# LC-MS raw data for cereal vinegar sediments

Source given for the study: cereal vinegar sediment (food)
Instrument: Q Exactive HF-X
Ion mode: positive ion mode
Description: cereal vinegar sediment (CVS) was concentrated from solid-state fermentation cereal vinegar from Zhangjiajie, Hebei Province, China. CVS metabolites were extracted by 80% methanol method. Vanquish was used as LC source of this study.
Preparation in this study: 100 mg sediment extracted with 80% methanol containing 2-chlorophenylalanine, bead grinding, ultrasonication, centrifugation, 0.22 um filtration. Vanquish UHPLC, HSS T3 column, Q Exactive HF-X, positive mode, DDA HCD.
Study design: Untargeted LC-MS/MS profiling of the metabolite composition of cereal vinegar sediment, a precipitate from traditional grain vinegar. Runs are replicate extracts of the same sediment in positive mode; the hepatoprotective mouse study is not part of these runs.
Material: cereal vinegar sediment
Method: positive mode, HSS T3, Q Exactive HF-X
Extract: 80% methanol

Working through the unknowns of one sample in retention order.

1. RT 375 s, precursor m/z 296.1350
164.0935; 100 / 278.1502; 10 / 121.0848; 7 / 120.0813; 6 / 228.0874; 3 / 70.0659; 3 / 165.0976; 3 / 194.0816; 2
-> [M+H]+ of C12H17N5O4; a weak lead is n6-ethyladenosine, CCNc1ncnc2c1ncn2C1OC(CO)C(O)C1O or something close to it. Likely class: Purine nucleosides.
Possible structures for C12H17N5O4 [M+H]+ (probability): N6,N6-Dimethyladenosine, CN(C)c1ncnc2c1ncn2C1OC(CO)C(O)C1O, p=0.16 | n6-ethyladenosine, CCNc1ncnc2c1ncn2C1OC(CO)C(O)C1O, p=0.03 | something else, p=0.81
Annotated peaks: 120.0813: C8H10N+ | 164.0935: C7H10N5+

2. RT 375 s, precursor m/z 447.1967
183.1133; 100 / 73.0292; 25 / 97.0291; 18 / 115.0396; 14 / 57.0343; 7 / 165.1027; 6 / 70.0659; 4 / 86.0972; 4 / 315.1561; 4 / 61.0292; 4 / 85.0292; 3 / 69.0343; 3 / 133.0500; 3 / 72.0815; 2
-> Best ion formula, uncertain: C19H31N2O10+.
Annotated peaks: 57.0343: C3H5O+ | 70.0659: C4H8N+ | 73.0292: C3H5O2+ | 86.0972: C5H12N+ | 97.0291: C5H5O2+ | 115.0396: C5H7O3+ | 165.1027: C9H13N2O+ | 183.1133: C9H15N2O2+

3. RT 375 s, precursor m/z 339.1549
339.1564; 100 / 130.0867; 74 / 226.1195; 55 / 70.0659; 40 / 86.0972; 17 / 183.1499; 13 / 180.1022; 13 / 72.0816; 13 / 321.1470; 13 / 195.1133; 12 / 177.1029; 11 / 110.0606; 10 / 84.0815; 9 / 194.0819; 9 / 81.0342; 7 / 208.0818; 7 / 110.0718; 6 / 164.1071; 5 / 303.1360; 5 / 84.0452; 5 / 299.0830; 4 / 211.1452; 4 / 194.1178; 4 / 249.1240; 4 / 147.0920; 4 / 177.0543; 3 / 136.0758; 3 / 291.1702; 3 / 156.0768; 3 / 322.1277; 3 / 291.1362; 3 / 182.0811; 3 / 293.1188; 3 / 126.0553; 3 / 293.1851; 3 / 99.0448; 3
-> The ion is C16H23N2O6+. This scan alone may not settle the call.
Annotated peaks: 70.0659: C4H8N+ | 72.0816: C4H10N+ | 81.0342: C5H5O+ | 84.0452: C4H6NO+ | 84.0815: C5H10N+ | 86.0972: C5H12N+ | 110.0606: C6H8NO+ | 130.0867: C6H12NO2+ | 136.0758: C8H10NO+ | 147.0920: C9H11N2+ | 164.1071: C10H14NO+ | 177.1029: C10H13N2O+ | 180.1022: C10H14NO2+ | 183.1499: C10H19N2O+ | 194.0819: C10H12NO3+ | 194.1178: C11H16NO2+ | 195.1133: C10H15N2O2+ | 208.0818: C7H14NO6+ | 211.1452: C11H19N2O2+ | 249.1240: C13H17N2O3+ | 303.1360: C16H19N2O4+ | 321.1470: C16H21N2O5+ | 339.1564: precursor

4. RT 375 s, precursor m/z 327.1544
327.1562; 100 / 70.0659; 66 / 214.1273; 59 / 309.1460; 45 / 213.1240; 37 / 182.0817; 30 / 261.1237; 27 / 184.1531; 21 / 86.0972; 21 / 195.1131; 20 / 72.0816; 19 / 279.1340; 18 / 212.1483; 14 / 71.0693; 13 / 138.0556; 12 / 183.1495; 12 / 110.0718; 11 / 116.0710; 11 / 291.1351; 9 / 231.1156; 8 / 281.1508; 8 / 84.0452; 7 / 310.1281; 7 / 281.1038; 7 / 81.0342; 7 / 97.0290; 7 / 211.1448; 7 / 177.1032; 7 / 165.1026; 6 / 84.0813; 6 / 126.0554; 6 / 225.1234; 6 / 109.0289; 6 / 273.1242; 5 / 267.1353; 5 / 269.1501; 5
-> Best ion formula, uncertain: C15H23N2O6+.
Annotated peaks: 70.0659: C4H8N+ | 72.0816: C4H10N+ | 81.0342: C5H5O+ | 84.0452: C4H6NO+ | 84.0813: C5H10N+ | 86.0972: C5H12N+ | 97.0290: C5H5O2+ | 109.0289: C6H5O2+ | 116.0710: C5H10NO2+ | 126.0554: C6H8NO2+ | 138.0556: C7H8NO2+ | 165.1026: C9H13N2O+ | 177.1032: C10H13N2O+ | 182.0817: C9H12NO3+ | 183.1495: C10H19N2O+ | 195.1131: C10H15N2O2+ | 211.1448: C11H19N2O2+ | 213.1240: C10H17N2O3+ | 261.1237: C14H17N2O3+ | 267.1353: C13H19N2O4+ | 269.1501: C13H21N2O4+ | 273.1242: C15H17N2O3+ | 281.1038: C14H17O6+ | 281.1508: C14H21N2O4+ | 291.1351: C15H19N2O4+ | 309.1460: C15H21N2O5+ | 327.1562: precursor

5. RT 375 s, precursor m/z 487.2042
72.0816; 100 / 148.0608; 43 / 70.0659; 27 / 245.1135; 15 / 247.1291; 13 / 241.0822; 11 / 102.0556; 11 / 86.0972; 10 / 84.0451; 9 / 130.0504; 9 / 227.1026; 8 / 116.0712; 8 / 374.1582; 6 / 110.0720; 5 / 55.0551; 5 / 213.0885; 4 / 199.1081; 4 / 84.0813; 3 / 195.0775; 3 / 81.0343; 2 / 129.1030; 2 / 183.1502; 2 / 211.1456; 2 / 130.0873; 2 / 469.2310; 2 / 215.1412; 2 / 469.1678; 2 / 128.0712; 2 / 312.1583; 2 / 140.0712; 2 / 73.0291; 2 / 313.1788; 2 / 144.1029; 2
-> Low-mass fragments fit 130.0504 C5H8NO3+, 116.0712 C5H10NO2+, 102.0556 C4H8NO2+, 86.0972 C5H12N+, 84.0451 C4H6NO+, 72.0816 C4H10N+, 70.0659 C4H8N+. No formula scored well. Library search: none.

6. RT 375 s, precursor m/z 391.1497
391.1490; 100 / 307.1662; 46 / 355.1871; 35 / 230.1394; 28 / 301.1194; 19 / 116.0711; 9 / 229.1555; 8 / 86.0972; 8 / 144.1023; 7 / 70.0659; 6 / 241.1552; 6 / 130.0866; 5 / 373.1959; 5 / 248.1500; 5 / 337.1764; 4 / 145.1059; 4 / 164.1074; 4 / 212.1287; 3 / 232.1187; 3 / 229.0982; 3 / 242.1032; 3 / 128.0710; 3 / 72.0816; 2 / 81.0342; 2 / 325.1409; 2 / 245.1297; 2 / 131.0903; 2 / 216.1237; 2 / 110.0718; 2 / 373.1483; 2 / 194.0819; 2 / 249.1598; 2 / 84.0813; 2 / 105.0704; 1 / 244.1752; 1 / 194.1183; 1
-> Low-mass fragments fit 164.1074 C10H14NO+, 144.1023 C7H14NO2+, 130.0866 C6H12NO2+, 128.0710 C6H10NO2+, 116.0711 C5H10NO2+, 86.0972 C5H12N+, 72.0816 C4H10N+, 70.0659 C4H8N+. No formula scored well. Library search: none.

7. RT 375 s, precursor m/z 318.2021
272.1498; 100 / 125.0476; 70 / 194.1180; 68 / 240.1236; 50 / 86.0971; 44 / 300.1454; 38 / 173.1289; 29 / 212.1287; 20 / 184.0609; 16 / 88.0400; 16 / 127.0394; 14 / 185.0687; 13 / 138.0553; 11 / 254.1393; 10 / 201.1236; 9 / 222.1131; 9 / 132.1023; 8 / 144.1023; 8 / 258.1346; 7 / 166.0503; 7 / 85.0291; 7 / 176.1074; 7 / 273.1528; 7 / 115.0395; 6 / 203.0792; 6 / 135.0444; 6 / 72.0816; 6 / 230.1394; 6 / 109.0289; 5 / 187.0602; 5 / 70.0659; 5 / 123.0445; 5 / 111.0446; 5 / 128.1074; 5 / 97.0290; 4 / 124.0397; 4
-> Best ion formula, uncertain: C14H28N3O5+. This ion alone may not settle the call.
Annotated peaks: 70.0659: C4H8N+ | 72.0816: C4H10N+ | 85.0291: C4H5O2+ | 86.0971: C5H12N+ | 88.0400: C3H6NO2+ | 97.0290: C5H5O2+ | 109.0289: C6H5O2+ | 111.0446: C6H7O2+ | 115.0395: C5H7O3+ | 123.0445: C7H7O2+ | 124.0397: C6H6NO2+ | 125.0476: C6H7NO2+• | 127.0394: C6H7O3+ | 128.1074: C7H14NO+ | 132.1023: C6H14NO2+ | 135.0444: C8H7O2+ | 138.0553: C7H8NO2+ | 144.1023: C7H14NO2+ | 166.0503: C8H8NO3+ | 173.1289: C8H17N2O2+ | 176.1074: C11H14NO+ | 185.0687: C8H11NO4+• | 187.0602: C8H11O5+ | 194.1180: C11H16NO2+ | 201.1236: C9H17N2O3+ | 212.1287: C11H18NO3+ | 222.1131: C12H16NO3+ | 230.1394: C11H20NO4+ | 240.1236: C12H18NO4+ | 254.1393: C13H20NO4+ | 258.1346: C12H20NO5+ | 272.1498: C13H22NO5+

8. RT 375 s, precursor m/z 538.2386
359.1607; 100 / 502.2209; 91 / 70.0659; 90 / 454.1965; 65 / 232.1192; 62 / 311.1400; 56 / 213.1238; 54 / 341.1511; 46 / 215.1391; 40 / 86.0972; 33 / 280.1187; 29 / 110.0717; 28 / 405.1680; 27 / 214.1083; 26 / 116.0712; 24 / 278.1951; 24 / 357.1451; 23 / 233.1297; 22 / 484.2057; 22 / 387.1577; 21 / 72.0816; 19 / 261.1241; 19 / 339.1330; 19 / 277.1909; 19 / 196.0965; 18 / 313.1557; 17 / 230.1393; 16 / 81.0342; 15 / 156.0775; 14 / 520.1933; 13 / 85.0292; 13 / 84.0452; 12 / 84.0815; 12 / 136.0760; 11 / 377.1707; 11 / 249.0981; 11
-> Ion C25H36N3O10+, likely [M+H]+ of C25H35N3O10; structure open. This scan alone may not settle the call.
Annotated peaks: 70.0659: C4H8N+ | 72.0816: C4H10N+ | 81.0342: C5H5O+ | 84.0452: C4H6NO+ | 84.0815: C5H10N+ | 85.0292: C4H5O2+ | 86.0972: C5H12N+ | 110.0717: C5H8N3+ | 116.0712: C5H10NO2+ | 136.0760: C8H10NO+ | 156.0775: C6H10N3O2+ | 213.1238: C10H17N2O3+ | 214.1083: C10H16NO4+ | 215.1391: C10H19N2O3+ | 230.1393: C11H20NO4+ | 232.1192: C10H18NO5+ | 233.1297: C13H17N2O2+ | 249.0981: C10H17O7+ | 261.1241: C14H17N2O3+ | 280.1187: C14H18NO5+ | 311.1400: C18H19N2O3+ | 313.1557: C18H21N2O3+ | 339.1330: C16H21NO7+• | 341.1511: C19H21N2O4+ | 357.1451: C19H21N2O5+ | 359.1607: C19H23N2O5+ | 377.1707: C16H27NO9+• | 387.1577: C20H23N2O6+ | 405.1680: C20H25N2O7+ | 454.1965: C21H30N2O9+• | 502.2209: C25H32N3O8+

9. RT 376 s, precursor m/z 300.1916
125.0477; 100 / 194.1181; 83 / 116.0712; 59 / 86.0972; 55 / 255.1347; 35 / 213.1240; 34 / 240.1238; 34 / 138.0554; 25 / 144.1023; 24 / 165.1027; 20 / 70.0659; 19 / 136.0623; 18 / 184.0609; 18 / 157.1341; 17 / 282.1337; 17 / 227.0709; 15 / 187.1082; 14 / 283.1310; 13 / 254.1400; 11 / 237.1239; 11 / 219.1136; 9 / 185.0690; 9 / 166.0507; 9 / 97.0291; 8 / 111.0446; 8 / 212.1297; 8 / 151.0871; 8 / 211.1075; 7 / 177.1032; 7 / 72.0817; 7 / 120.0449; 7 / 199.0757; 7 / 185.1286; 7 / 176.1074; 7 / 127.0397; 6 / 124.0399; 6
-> Ion C14H26N3O4+, likely [M+H]+ of C14H25N3O4; structure open.
Annotated peaks: 70.0659: C4H8N+ | 72.0817: C4H10N+ | 86.0972: C5H12N+ | 97.0291: C5H5O2+ | 111.0446: C6H7O2+ | 116.0712: C5H10NO2+ | 120.0449: C7H6NO+ | 124.0399: C6H6NO2+ | 125.0477: C6H7NO2+• | 127.0397: C6H7O3+ | 138.0554: C7H8NO2+ | 144.1023: C7H14NO2+ | 151.0871: C8H11N2O+ | 157.1341: C8H17N2O+ | 165.1027: C9H13N2O+ | 176.1074: C11H14NO+ | 184.0609: C8H10NO4+ | 185.1286: C9H17N2O2+ | 187.1082: C8H15N2O3+ | 194.1181: C11H16NO2+ | 212.1297: C11H18NO3+ | 213.1240: C10H17N2O3+ | 219.1136: C12H15N2O2+ | 237.1239: C12H17N2O3+ | 240.1238: C12H18NO4+ | 254.1400: C13H20NO4+ | 255.1347: C12H19N2O4+

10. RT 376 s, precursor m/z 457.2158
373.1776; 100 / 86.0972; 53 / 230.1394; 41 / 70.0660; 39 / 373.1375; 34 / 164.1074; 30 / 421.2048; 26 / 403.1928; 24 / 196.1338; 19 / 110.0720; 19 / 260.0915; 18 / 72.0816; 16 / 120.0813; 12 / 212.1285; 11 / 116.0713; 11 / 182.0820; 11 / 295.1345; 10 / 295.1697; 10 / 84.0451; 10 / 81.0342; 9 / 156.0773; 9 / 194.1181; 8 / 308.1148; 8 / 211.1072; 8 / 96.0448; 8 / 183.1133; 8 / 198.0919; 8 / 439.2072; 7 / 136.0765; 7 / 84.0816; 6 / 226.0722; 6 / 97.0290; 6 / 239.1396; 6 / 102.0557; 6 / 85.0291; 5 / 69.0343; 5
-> Best ion formula, uncertain: C21H33N2O9+.
Possible structures for C21H32N2O9 [M+H]+ (probability): CCC(C)C(NC1(CO)OCC(O)C(O)C1O)C(=O)NC(Cc1ccc(O)cc1)C(=O)O, p=0.10 | something else, p=0.90
Annotated peaks: 69.0343: C4H5O+ | 70.0660: C4H8N+ | 72.0816: C4H10N+ | 81.0342: C5H5O+ | 84.0451: C4H6NO+ | 84.0816: C5H10N+ | 85.0291: C4H5O2+ | 86.0972: C5H12N+ | 96.0448: C5H6NO+ | 97.0290: C5H5O2+ | 102.0557: C4H8NO2+ | 116.0713: C5H10NO2+ | 120.0813: C8H10N+ | 136.0765: C8H10NO+ | 164.1074: C10H14NO+ | 182.0820: C9H12NO3+ | 183.1133: C9H15N2O2+ | 194.1181: C11H16NO2+ | 196.1338: C11H18NO2+ | 198.0919: C13H12NO+ | 212.1285: C11H18NO3+ | 226.0722: C10H12NO5+ | 230.1394: C11H20NO4+ | 239.1396: C12H19N2O3+ | 295.1345: C19H19O3+ | 295.1697: C20H23O2+ | 308.1148: C15H18NO6+ | 373.1375: C16H23NO9+• | 373.1776: C20H25N2O5+

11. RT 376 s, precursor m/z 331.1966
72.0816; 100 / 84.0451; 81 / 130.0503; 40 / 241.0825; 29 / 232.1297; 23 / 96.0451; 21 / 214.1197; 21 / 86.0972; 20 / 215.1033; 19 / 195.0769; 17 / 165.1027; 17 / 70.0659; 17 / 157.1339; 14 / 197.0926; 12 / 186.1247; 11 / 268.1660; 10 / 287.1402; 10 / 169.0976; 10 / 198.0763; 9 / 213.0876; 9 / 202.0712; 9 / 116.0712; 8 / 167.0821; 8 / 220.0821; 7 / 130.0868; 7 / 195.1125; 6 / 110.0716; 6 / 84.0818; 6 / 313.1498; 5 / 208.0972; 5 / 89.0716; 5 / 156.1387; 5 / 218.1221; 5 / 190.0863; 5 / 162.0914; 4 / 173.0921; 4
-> Low-mass fragments fit 169.0976 C8H13N2O2+, 167.0821 C8H11N2O2+, 165.1027 C9H13N2O+, 157.1339 C8H17N2O+, 130.0868 C6H12NO2+, 130.0503 C5H8NO3+, 116.0712 C5H10NO2+, 110.0716 C5H8N3+, 96.0451 C5H6NO+, 89.0716 C3H9N2O+, 86.0972 C5H12N+, 84.0451 C4H6NO+, 72.0816 C4H10N+, 70.0659 C4H8N+. No formula scored well. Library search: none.

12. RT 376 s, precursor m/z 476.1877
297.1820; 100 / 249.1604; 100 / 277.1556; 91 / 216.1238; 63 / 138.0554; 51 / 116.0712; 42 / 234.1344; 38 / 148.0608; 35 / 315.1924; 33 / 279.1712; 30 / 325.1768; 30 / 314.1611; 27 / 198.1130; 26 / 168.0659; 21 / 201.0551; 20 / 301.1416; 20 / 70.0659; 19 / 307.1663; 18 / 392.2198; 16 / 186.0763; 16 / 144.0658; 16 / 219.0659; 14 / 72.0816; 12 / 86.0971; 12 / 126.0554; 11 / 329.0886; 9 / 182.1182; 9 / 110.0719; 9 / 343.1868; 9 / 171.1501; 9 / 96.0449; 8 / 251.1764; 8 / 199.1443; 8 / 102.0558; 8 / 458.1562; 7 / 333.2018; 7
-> Best ion formula, uncertain: C19H30N3O11+. The call may need more than this one scan.
Possible structures (probability): (anNAM)-Ae, CC(=O)NC1C2OCC(O2)C(O)C1OC(C)C(=O)NC(C)C(=O)NC(CCC(=O)O)C(=O)O as [M+H]+, p=0.31 | CC(=O)NC1C(O)OC(CO)C(O)C1OC(C)C(=O)NC(C)C(=O)NC(CCC(=O)O)C(=O)O as [M+H-H2O]+, p=0.09 | something else, p=0.60
Annotated peaks: 70.0659: C4H8N+ | 72.0816: C4H10N+ | 86.0971: C5H12N+ | 96.0449: C5H6NO+ | 102.0558: C4H8NO2+ | 110.0719: C5H8N3+ | 116.0712: C5H10NO2+ | 126.0554: C6H8NO2+ | 138.0554: C7H8NO2+ | 144.0658: C6H10NO3+ | 148.0608: C5H10NO4+ | 168.0659: C8H10NO3+ | 171.1501: C9H19N2O+ | 182.1182: C10H16NO2+ | 186.0763: C8H12NO4+ | 198.1130: C10H16NO3+ | 199.1443: C10H19N2O2+ | 201.0551: C12H9O3+ | 216.1238: C10H18NO4+ | 219.0659: C12H11O4+ | 234.1344: C10H20NO5+ | 249.1604: C14H21N2O2+ | 251.1764: C14H23N2O2+ | 277.1556: C15H21N2O3+ | 279.1712: C15H23N2O3+ | 297.1820: C15H25N2O4+ | 301.1416: C13H21N2O6+ | 307.1663: C16H23N2O4+ | 314.1611: C15H24NO6+ | 315.1924: C15H27N2O5+ | 325.1768: C16H25N2O5+ | 329.0886: C14H17O9+ | 343.1868: C16H27N2O6+

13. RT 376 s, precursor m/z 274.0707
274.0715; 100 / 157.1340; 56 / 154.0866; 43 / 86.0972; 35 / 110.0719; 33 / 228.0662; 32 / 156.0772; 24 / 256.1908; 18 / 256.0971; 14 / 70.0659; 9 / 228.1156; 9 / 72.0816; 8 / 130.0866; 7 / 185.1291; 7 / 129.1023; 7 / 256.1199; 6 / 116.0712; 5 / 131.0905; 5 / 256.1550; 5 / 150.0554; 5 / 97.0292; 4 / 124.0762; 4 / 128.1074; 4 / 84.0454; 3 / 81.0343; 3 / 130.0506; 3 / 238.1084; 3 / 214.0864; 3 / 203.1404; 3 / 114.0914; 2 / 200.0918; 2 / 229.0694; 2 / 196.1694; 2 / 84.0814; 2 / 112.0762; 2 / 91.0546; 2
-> Precursor loses CH2O2 to 228.0662. Low-mass fragments fit 156.0772 C6H10N3O2+, 154.0866 C8H12NO2+, 130.0866 C6H12NO2+, 130.0506 C5H8NO3+, 124.0762 C7H10NO+, 116.0712 C5H10NO2+, 110.0719 C5H8N3+, 97.0292 C5H5O2+, 86.0972 C5H12N+, 81.0343 C5H5O+, 72.0816 C4H10N+, 70.0659 C4H8N+. No formula scored well. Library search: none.

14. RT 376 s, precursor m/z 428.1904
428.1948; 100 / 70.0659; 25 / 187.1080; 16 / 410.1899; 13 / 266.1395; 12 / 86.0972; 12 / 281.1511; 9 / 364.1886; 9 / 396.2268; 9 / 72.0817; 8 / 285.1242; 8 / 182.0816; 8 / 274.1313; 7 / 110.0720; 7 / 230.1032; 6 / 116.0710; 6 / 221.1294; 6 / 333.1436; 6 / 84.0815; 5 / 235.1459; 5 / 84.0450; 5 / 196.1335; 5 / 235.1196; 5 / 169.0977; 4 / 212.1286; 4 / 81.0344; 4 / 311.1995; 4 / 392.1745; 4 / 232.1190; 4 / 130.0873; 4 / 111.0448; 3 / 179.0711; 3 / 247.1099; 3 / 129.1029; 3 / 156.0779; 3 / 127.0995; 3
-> Precursor loses C6H10O5 to 266.1395. Low-mass fragments fit 169.0977 C8H13N2O2+, 156.0779 C6H10N3O2+, 130.0873 C6H12NO2+, 129.1029 C6H13N2O+, 116.0710 C5H10NO2+, 111.0448 C6H7O2+, 110.0720 C5H8N3+, 86.0972 C5H12N+, 84.0815 C5H10N+, 84.0450 C4H6NO+, 70.0659 C4H8N+. No formula scored well. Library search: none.

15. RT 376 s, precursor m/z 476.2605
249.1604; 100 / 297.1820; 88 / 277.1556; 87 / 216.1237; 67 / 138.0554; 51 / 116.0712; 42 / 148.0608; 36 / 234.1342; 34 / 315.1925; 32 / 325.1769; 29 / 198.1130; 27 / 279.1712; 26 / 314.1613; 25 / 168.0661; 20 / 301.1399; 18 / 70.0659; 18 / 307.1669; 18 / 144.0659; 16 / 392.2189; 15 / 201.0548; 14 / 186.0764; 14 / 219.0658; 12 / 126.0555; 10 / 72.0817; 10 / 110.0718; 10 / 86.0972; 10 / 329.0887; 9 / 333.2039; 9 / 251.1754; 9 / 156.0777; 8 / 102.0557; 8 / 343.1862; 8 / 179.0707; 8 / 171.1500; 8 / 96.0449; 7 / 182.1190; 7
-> Ion C21H38N3O9+, likely [M+H]+ of C21H37N3O9; structure open. This scan alone may not settle the call.
Annotated peaks: 70.0659: C4H8N+ | 72.0817: C4H10N+ | 86.0972: C5H12N+ | 96.0449: C5H6NO+ | 102.0557: C4H8NO2+ | 110.0718: C5H8N3+ | 116.0712: C5H10NO2+ | 126.0555: C6H8NO2+ | 138.0554: C7H8NO2+ | 144.0659: C6H10NO3+ | 148.0608: C5H10NO4+ | 156.0777: C6H10N3O2+ | 168.0661: C8H10NO3+ | 171.1500: C9H19N2O+ | 179.0707: C10H11O3+ | 182.1190: C10H16NO2+ | 186.0764: C8H12NO4+ | 198.1130: C10H16NO3+ | 201.0548: C12H9O3+ | 216.1237: C10H18NO4+ | 219.0658: C12H11O4+ | 234.1342: C10H20NO5+ | 249.1604: C14H21N2O2+ | 279.1712: C15H23N2O3+ | 297.1820: C15H25N2O4+ | 301.1399: C13H21N2O6+ | 314.1613: C15H24NO6+ | 315.1925: C15H27N2O5+ | 325.1769: C16H25N2O5+ | 333.2039: C15H29N2O6+ | 392.2189: C20H30N3O5+

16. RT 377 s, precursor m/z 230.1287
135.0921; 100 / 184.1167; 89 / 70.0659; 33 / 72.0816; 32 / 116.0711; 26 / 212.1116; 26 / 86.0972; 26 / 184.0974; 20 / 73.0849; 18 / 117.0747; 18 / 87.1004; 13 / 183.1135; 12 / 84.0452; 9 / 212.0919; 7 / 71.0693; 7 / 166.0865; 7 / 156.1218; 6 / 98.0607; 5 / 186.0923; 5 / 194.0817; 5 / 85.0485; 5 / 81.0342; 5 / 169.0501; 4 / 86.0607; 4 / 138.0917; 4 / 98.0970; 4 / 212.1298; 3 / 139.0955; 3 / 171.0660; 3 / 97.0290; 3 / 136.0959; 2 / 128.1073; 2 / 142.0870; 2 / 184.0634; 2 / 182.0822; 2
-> Low-mass fragments fit 135.0921 C8H11N2+, 98.0607 C5H8NO+, 86.0972 C5H12N+, 84.0452 C4H6NO+, 72.0816 C4H10N+, 70.0659 C4H8N+. No formula scored well. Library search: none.
